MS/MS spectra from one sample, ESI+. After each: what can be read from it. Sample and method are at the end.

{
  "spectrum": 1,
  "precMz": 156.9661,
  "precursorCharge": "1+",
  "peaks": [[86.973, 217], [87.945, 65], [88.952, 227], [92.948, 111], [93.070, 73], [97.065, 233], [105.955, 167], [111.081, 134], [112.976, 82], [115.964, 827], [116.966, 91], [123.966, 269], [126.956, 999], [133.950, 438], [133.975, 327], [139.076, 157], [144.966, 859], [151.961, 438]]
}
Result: Likely inorganic or metal-containing ion. Confidence 0.80. RT 93 s.

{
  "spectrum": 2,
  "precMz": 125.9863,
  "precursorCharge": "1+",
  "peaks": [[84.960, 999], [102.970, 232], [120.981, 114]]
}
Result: Reads as calcium adduct ion (CaC3H4NO2+). Confidence 0.65. RT 93 s.

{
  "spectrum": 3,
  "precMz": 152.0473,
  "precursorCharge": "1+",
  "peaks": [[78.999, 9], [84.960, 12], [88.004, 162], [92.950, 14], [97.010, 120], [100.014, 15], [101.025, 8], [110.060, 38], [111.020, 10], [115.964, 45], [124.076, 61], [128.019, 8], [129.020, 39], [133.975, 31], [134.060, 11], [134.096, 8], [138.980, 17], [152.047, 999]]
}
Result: Tentative composition C6H11KNO+. Another ion of the same compound would help confirm this. RT 93 s.
